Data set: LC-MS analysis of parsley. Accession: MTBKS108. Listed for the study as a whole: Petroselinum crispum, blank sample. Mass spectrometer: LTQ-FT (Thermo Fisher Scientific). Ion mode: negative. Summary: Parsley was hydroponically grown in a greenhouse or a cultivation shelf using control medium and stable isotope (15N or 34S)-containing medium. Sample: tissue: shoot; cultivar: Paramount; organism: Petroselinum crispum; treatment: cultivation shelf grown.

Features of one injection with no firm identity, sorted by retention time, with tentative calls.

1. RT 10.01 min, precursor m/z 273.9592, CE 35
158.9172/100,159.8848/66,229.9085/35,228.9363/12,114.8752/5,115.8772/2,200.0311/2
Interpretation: Reads as inorganic or metal-containing ion. A better scan would help confirm this. Confidence 0.78.

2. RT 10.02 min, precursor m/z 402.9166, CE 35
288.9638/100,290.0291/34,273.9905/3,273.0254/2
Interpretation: Reads as inorganic or metal-containing ion. A better scan would help confirm this. Confidence 0.78.

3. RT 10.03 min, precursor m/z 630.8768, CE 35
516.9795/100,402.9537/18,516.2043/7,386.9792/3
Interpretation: Reads as inorganic or metal-containing ion. Confidence 0.65.

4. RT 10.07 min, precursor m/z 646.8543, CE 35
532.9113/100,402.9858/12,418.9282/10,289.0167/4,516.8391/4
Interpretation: Reads as inorganic or metal-containing ion. Confidence 0.65.

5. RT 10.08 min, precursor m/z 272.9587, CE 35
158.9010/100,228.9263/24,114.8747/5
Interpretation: Reads as inorganic or metal-containing ion. A better scan would help confirm this. Confidence 0.78.

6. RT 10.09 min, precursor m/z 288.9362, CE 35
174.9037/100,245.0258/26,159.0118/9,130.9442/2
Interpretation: Reads as inorganic or metal-containing ion. A better scan would help confirm this. Confidence 0.78.

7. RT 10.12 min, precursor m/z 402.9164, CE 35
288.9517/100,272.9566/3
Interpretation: Reads as inorganic or metal-containing ion. A better scan would help confirm this. Confidence 0.78.

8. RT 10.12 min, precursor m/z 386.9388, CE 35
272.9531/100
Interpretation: Reads as inorganic or metal-containing ion. A better scan would help confirm this. Confidence 0.78.

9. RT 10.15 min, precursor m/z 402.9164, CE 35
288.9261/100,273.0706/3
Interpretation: Reads as inorganic or metal-containing ion. A better scan would help confirm this. Confidence 0.78.

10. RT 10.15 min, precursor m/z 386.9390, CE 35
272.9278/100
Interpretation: Reads as inorganic or metal-containing ion. A better scan would help confirm this. Confidence 0.78.

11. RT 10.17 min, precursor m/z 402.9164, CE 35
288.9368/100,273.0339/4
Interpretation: Reads as inorganic or metal-containing ion. A better scan would help confirm this. Confidence 0.78.

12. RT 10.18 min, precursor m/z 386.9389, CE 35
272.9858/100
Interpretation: Reads as inorganic or metal-containing ion. A better scan would help confirm this. Confidence 0.78.

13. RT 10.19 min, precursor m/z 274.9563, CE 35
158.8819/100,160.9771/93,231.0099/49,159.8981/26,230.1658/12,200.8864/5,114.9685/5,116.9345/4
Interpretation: Reads as inorganic or metal-containing ion. Confidence 0.65.

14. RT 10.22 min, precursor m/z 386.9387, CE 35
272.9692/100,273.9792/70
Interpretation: Reads as inorganic or metal-containing ion. A better scan would help confirm this. Confidence 0.78.

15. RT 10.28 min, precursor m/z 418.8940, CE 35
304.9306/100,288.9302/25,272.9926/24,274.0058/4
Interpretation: Reads as inorganic or metal-containing ion. A better scan would help confirm this. Confidence 0.78.

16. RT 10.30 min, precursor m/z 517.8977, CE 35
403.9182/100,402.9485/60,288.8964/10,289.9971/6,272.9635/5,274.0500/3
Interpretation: Reads as inorganic or metal-containing ion. Confidence 0.65. The spectrum may be mixed.

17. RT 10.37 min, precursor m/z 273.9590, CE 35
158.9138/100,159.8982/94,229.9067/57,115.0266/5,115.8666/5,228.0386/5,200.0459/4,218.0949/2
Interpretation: Reads as inorganic or metal-containing ion. A better scan would help confirm this. Confidence 0.78.

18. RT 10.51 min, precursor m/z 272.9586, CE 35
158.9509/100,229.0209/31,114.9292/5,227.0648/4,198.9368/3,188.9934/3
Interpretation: Reads as inorganic or metal-containing ion. A better scan would help confirm this. Confidence 0.78.

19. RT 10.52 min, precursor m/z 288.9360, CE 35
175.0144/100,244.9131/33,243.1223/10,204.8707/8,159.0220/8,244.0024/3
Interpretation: Reads as inorganic or metal-containing ion. A better scan would help confirm this. Confidence 0.78.

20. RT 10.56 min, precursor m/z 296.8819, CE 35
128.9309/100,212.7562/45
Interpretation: Reads as inorganic or metal-containing ion. Confidence 0.80.

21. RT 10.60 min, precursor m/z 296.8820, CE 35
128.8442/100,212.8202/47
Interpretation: Reads as inorganic or metal-containing ion. Confidence 0.80.

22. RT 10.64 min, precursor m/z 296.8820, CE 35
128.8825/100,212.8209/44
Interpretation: Reads as inorganic or metal-containing ion. A better scan would help confirm this. Confidence 0.78.

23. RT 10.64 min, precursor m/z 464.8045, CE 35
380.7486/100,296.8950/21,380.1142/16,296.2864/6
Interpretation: Reads as inorganic or metal-containing ion. Confidence 0.65.

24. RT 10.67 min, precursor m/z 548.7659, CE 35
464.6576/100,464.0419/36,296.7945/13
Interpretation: Reads as inorganic or metal-containing ion. Confidence 0.65.

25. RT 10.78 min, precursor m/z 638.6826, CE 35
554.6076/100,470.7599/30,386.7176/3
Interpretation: Reads as inorganic or metal-containing ion. Confidence 0.65.

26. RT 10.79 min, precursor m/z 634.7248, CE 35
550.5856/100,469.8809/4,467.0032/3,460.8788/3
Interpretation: Reads as inorganic or metal-containing ion. Confidence 0.65.

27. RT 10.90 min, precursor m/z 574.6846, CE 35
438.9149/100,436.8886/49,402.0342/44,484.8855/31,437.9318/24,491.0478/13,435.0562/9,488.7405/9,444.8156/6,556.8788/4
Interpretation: Reads as inorganic or metal-containing ion. Confidence 0.65.

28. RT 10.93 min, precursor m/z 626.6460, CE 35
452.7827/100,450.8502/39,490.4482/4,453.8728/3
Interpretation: Reads as inorganic or metal-containing ion. Confidence 0.65.

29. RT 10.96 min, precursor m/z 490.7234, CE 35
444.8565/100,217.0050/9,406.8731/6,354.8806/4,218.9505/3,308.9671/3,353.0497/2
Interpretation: Reads as inorganic or metal-containing ion. Confidence 0.65.

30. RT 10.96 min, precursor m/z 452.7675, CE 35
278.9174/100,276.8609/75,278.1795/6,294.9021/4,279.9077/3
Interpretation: Reads as inorganic or metal-containing ion. Confidence 0.65.
